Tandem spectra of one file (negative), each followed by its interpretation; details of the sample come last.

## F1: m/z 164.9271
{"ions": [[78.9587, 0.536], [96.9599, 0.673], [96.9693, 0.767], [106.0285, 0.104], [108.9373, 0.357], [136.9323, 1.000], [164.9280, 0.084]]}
Reads as inorganic or metal-containing ion. Observed at 157 s. CE 40.

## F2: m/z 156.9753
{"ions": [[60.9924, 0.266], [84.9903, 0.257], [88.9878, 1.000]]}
Likely magnesium adduct ion: MgC5H2O3Na-. Observed at 157 s. CE 40.

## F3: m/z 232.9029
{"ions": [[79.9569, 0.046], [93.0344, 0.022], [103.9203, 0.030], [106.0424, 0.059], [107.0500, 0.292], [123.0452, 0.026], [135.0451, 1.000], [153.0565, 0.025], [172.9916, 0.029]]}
Reads as inorganic or metal-containing ion. A better scan would help confirm this. The spectrum may be mixed. Observed at 158 s. CE 40.

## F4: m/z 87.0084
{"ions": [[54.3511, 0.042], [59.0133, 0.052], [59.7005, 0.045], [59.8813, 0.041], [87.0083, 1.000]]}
Composition C3H3O3-; not identified further. A better scan would help confirm this. Observed at 159 s. CE 40.

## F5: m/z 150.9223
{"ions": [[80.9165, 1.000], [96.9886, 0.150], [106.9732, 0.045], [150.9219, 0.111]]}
Reads as inorganic or metal-containing ion. Observed at 160 s. CE 40.

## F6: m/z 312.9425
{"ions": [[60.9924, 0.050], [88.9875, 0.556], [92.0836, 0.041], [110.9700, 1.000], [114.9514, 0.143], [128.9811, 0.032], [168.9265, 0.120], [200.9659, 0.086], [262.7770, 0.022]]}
Reads as inorganic or metal-containing ion. Observed at 161 s. CE 40.

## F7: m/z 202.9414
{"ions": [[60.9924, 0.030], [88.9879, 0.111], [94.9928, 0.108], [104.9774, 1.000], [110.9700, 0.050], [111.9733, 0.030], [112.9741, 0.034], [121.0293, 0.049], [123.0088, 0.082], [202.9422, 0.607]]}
Reads as inorganic or metal-containing ion. Observed at 161 s. CE 40.

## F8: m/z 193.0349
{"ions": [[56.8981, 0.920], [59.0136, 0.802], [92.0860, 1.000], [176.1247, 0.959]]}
Ion formula probably C6H9O7-. A better scan would help confirm this. Some main peaks are unassigned, so the spectrum may be mixed. Observed at 163 s. CE 40.

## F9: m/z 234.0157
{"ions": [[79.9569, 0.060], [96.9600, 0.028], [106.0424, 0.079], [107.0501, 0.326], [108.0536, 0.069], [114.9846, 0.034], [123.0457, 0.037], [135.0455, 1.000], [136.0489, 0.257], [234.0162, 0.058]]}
Ion C8H9O6S-, likely [M-H]- of C8H10O6S; structure open. Class: Organic sulfuric acids and derivatives. The selected precursor is its M+1 isotope peak. Observed at 163 s. CE 40.

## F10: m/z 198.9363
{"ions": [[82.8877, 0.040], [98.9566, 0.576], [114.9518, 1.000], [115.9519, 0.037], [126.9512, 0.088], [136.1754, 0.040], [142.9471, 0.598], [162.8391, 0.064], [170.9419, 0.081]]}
Reads as inorganic or metal-containing ion. Observed at 164 s. CE 40.

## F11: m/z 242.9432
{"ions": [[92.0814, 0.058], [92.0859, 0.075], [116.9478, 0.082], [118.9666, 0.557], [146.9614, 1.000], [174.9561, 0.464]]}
Reads as inorganic or metal-containing ion. Observed at 165 s. CE 40.

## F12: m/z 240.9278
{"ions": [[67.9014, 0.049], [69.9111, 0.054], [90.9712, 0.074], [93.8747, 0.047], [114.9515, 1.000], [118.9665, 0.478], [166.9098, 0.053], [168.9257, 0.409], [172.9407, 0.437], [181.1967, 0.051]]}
Reads as inorganic or metal-containing ion. Observed at 165 s. CE 40.

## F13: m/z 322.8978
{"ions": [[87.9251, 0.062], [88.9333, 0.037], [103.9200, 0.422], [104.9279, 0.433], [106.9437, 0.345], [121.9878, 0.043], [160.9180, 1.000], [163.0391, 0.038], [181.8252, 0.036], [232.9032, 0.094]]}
Reads as inorganic or metal-containing ion. Observed at 166 s. CE 40.

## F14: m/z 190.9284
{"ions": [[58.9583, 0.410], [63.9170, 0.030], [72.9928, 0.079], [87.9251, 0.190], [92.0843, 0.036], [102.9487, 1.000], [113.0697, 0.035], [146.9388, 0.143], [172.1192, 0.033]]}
Reads as inorganic or metal-containing ion. Observed at 167 s. CE 40.

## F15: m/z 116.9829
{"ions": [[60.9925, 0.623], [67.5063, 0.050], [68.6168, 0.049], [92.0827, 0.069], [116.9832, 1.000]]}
Ion C3HO5-, likely [M-H]- of C3H2O5; structure open. Class: Carboxylic acids and derivatives. Observed at 167 s. CE 40.
Peak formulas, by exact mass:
m/z 60.9925 CHO3- (loss of C2O2)
m/z 116.9832 precursor
Chance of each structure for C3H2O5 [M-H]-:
carboxy 2-oxoacetate, O=CC(=O)OC(=O)O, p=0.15
O=C1OC(=O)C(O)O1 (in silico), p=0.14
3,3-dihydroxyoxetane-2,4-dione, O=C1OC(=O)C1(O)O, p=0.04
none of these, p=0.67

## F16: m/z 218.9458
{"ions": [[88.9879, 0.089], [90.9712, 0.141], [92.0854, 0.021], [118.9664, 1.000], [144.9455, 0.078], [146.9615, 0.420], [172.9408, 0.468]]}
Reads as inorganic or metal-containing ion. Observed at 168 s. CE 40.

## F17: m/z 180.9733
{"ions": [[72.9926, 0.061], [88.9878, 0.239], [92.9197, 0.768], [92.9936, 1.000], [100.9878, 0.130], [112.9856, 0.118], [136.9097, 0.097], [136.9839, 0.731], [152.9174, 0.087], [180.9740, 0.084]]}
Reads as inorganic or metal-containing ion. Observed at 169 s. CE 40.

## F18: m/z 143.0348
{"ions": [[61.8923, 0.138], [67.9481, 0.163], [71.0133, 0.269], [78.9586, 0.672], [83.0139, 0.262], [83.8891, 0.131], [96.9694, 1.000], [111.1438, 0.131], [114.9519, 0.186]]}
Composition C6H7O4-; not identified further. Some main peaks are unassigned, so the spectrum may be mixed. Observed at 169 s. CE 40.

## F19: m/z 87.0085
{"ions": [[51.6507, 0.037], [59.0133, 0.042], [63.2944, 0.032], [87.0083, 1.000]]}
Composition C3H3O3-; not identified further. A better scan would help confirm this. Observed at 169 s. CE 40.

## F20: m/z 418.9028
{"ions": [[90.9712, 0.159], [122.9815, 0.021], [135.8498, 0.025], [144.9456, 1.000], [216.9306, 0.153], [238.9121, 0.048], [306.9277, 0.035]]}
Reads as inorganic or metal-containing ion. Observed at 170 s. CE 40.

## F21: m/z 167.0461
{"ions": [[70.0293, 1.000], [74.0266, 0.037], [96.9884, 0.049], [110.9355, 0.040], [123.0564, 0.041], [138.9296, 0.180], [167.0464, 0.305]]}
Ion formula probably C7H7N2O3-. Observed at 170 s. CE 40.
Peak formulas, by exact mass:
m/z 70.0293 C3H4NO- (loss of C4H3NO2)
m/z 123.0564 C6H7N2O- (loss of CO2)
m/z 167.0464 precursor
Chance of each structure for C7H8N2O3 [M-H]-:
4-(2-cyanoethylamino)-4-oxobut-2-enoic acid, N#CCCNC(=O)C=CC(=O)O, p=0.35
N-(prop-2-enoylcarbamoyl)prop-2-enamide, C=CC(=O)NC(=O)NC(=O)C=C, p=0.05
none of these, p=0.60

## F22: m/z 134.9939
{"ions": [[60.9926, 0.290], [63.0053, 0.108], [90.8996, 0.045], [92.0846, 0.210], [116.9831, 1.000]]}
Ion formula probably C3H3O6-. Observed at 171 s. CE 40.
Peak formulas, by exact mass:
m/z 60.9926 CHO3- (loss of C2H2O3)
m/z 116.9831 C3HO5- (loss of H2O)

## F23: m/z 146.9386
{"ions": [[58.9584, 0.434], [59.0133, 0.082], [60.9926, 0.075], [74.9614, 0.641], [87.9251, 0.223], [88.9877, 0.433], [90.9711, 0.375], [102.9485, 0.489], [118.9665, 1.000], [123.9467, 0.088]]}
Reads as inorganic or metal-containing ion. The spectrum may be mixed. Observed at 172 s. CE 40.

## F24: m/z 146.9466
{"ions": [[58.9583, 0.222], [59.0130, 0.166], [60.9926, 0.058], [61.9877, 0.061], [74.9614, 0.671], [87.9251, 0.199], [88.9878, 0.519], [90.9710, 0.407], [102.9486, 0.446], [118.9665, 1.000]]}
Reads as inorganic or metal-containing ion. The spectrum may be mixed. Observed at 172 s. CE 40.

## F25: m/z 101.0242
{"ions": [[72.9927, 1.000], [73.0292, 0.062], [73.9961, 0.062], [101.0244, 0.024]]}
Ion formula probably C4H5O3-. The spectrum may be mixed. Observed at 173 s. CE 40.
Peak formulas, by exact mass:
m/z 72.9927 C2HO3- (loss of C2H4)
m/z 73.0292 C3H5O2- (loss of CO)
m/z 101.0244 precursor

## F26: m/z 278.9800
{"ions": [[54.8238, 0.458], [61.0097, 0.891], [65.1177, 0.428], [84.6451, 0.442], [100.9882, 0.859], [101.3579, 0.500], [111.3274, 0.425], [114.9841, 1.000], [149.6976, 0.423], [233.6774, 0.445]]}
Reads as inorganic or metal-containing ion. A better scan would help confirm this. Observed at 173 s. CE 40.

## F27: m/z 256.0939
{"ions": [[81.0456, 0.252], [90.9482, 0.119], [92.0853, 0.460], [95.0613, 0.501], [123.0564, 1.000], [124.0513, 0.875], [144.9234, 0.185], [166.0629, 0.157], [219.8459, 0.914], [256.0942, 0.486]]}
Tentatively 5-Methylcytidine, Cc1cn(C2OC(CO)C(O)C2O)c(=O)nc1N (C10H15N3O5, [M-H]-). Observed at 174 s. CE 40.
Peak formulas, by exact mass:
m/z 81.0456 C4H5N2-
m/z 95.0613 C5H7N2-
m/z 123.0564 C6H7N2O-
m/z 124.0513 C5H6N3O-
m/z 166.0629 C7H8N3O2- (loss of C3H6O3)
m/z 256.0942 precursor
Chance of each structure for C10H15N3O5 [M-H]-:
5-Methylcytidine, Cc1cn(C2OC(CO)C(O)C2O)c(=O)nc1N, p=0.62
Cc1cn(C2OCC(O)C(O)C2O)c(=O)nc1N, p=0.05
none of these, p=0.33

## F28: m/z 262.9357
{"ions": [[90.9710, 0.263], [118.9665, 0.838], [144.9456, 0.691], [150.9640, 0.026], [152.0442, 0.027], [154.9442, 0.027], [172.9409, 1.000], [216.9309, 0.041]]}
Reads as inorganic or metal-containing ion. Observed at 175 s. CE 40.

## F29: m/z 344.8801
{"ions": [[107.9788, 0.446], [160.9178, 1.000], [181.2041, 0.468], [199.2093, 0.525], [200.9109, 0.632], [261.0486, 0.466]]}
Reads as inorganic or metal-containing ion. A better scan would help confirm this. Observed at 175 s. CE 40.

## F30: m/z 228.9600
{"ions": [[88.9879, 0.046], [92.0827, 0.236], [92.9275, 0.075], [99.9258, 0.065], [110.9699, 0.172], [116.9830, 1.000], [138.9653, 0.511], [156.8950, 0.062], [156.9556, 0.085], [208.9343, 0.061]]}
Reads as inorganic or metal-containing ion. Observed at 177 s. CE 40.

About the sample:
Sample origin: Canis lupus familiaris
Mass spectrometer: Thermo Q Exactive Orbitrap
Study design: Serum metabolomes of diabetic dogs were compared with breed-matched healthy control dogs to test whether they resemble human type 1 diabetes. Untargeted LC-MS was run in positive and negative ion modes.
Material: serum
Sample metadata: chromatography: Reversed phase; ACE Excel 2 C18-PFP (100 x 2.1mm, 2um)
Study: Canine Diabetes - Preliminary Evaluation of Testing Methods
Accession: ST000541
